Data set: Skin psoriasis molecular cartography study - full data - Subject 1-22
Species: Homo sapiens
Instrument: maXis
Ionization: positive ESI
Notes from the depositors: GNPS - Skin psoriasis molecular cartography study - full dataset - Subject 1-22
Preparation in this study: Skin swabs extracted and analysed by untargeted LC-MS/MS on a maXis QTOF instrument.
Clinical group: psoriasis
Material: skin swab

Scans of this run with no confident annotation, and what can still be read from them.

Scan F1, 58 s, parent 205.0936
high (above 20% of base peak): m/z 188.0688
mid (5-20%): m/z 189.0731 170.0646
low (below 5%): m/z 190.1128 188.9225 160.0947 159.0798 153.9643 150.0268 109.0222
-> Formula candidates: C9H12F3N2+ (44% of fragment height).

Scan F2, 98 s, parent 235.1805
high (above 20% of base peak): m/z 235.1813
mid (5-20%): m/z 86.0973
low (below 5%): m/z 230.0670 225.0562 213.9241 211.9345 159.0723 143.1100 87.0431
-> Ion formula probably C14H23N2O+.

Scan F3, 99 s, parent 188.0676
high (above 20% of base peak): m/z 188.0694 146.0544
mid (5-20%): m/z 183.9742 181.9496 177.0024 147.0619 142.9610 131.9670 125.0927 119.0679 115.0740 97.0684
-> Ion formula probably C9H11NNaO2+. This scan alone may not settle the call.

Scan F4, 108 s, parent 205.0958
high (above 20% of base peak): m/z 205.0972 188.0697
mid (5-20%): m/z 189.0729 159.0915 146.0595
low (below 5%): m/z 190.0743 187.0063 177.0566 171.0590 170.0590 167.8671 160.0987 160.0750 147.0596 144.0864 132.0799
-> [M+H]+ of C11H12N2O2, probably Tryptophan, NC(Cc1c[nH]c2ccccc12)C(=O)O. Class: Indoles and derivatives.
Fragment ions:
  146.0595 C9H8NO+ loss of C2H5NO
  159.0915 C10H11N2+ tryptophan immonium
  188.0697 C11H10NO2+ loss of NH3
  205.0972 precursor
Chance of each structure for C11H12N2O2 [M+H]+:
  Tryptophan, NC(Cc1c[nH]c2ccccc12)C(=O)O: 82%
  something else: 18%

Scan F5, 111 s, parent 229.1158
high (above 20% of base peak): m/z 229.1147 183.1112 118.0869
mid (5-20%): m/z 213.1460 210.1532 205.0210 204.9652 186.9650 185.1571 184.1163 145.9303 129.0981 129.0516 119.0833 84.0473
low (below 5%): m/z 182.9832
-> Precursor loses CH2O2 to 183.1112. Small ions: 118.0869 C5H12NO2+.

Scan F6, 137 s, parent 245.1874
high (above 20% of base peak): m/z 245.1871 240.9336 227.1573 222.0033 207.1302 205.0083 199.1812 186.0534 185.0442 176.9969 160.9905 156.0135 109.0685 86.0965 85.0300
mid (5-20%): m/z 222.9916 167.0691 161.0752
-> Ion formula probably C12H25N2O3+. This scan alone may not settle the call. Much of the strong signal is not assigned to this ion.

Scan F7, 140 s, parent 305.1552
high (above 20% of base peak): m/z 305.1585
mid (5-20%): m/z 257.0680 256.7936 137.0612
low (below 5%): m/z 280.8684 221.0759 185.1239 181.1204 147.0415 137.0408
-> Ion formula probably C12H26NaO7+. This ion alone may not settle the call.

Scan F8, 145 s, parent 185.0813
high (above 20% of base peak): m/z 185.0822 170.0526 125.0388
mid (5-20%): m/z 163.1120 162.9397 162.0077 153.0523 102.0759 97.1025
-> Composition C9H13O4+; not identified further. This scan alone may not settle the call. Much of the strong signal is not assigned to this ion.

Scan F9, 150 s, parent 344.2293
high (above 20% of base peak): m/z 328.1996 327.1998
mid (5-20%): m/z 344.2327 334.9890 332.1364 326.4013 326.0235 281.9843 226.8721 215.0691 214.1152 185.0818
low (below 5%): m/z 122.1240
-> [M+NH4]+ of C14H30O8, probably heptaethylene glycol, OCCOCCOCCOCCOCCOCCOCCO. This scan alone may not settle the call.
Fragment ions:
  185.0818 C9H13O4+
  327.1998 C14H31O8+ loss of NH3
Chance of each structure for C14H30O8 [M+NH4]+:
  heptaethylene glycol, OCCOCCOCCOCCOCCOCCOCCO: 86%
  something else: 14%

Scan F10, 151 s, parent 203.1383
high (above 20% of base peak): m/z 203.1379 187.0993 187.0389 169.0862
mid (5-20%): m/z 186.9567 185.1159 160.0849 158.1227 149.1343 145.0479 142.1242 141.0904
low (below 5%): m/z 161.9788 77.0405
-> Ion formula probably C9H19N2O3+. This scan alone may not settle the call. Much of the strong signal is not assigned to this ion.

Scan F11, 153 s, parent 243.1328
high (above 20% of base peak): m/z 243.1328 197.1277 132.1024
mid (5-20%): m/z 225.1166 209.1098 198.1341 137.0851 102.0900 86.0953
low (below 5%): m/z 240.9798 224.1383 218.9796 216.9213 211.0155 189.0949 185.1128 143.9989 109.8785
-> C11H19N2O4+; most likely C11H18N2O4 as [M+H]+. No structure assigned. Class: Carboxylic acids and derivatives. This scan alone may not settle the call.
Fragment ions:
  86.0953 C5H12N+
  102.0900 C5H12NO+
  132.1024 C6H14NO2+
  197.1277 C10H17N2O2+ loss of CH2O2
  243.1328 precursor
Chance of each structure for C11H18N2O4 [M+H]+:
  Pyroglutamylleucine, CC(C)CC(NC(=O)C1CCC(=O)N1)C(=O)O: 31%
  PyroglutamylIsoleucine, CCC(C)C(NC(=O)C1CCC(=O)N1)C(=O)O: 26%
  2-[(5-oxopyrrolidine-2-carbonyl)amino]hexanoic acid, CCCCC(NC(=O)C1CCC(=O)N1)C(=O)O: 9%
  something else: 34%

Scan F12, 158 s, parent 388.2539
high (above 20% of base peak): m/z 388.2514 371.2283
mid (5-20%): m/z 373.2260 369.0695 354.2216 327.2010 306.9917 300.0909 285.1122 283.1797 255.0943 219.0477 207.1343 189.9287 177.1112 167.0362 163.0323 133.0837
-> [M+NH4]+ of C16H34O9, probably Octaethylene glycol, OCCOCCOCCOCCOCCOCCOCCOCCO. This scan alone may not settle the call.
Fragment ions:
  177.1112 C8H17O4+
  327.2010 C14H31O8+ loss of C2H7NO
  371.2283 C16H35O9+ loss of NH3
  388.2514 precursor
Chance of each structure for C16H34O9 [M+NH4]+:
  Octaethylene glycol, OCCOCCOCCOCCOCCOCCOCCOCCO: 85%
  something else: 15%

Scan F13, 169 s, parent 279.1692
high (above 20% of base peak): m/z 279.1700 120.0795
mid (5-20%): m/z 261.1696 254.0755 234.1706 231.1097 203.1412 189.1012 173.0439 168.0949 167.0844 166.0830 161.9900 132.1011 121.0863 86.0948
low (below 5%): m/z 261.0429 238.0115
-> Ion formula probably C15H23N2O3+. Class: Carboxylic acids and derivatives.
Fragment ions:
  120.0795 C8H10N+
  121.0863 C5H13O3+
  132.1011 C6H14NO2+
  167.0844 C13H11+
  189.1012 C11H13N2O+ loss of C4H10O2
  279.1700 precursor
Chance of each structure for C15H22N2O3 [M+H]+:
  2-(2-aminohexanoylamino)-3-phenylpropanoic acid, CCCCC(N)C(=O)NC(Cc1ccccc1)C(=O)O: 5%
  H-Ile-Phe, CCC(C)C(N)C(=O)NC(Cc1ccccc1)C(=O)O: 4%
  2-(6-aminohexanoylamino)-3-phenylpropanoic acid, NCCCCCC(=O)NC(Cc1ccccc1)C(=O)O (in silico): 4%
  H-Leu-Phe-OH, CC(C)CC(N)C(=O)NC(Cc1ccccc1)C(=O)O: 3%
  H-Phe-Leu-OH, CC(C)CC(NC(=O)C(N)Cc1ccccc1)C(=O)O: 3%
  something else: 81%

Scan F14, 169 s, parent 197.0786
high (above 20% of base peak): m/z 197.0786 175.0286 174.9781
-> Ion formula probably C8H14NaO4+. This scan alone may not settle the call.

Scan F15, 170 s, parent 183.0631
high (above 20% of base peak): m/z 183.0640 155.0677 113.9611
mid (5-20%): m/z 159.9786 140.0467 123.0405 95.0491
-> Ion formula probably C7H12NaO4+. This scan alone may not settle the call.
Fragment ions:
  95.0491 C6H7O+ loss of CH5NaO3
  123.0405 C5H8NaO2+ loss of C2H4O2
  155.0677 C6H12NaO3+ loss of CO
  183.0640 precursor
Chance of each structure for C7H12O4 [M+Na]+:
  Propylene glycol diacetate, CC(=O)OCC(C)OC(C)=O: 22%
  1,3-Diacetoxypropane, CC(=O)OCCCOC(C)=O: 8%
  Catathelasmol D, CC(=O)OCCCC(=O)CO: 5%
  something else: 65%
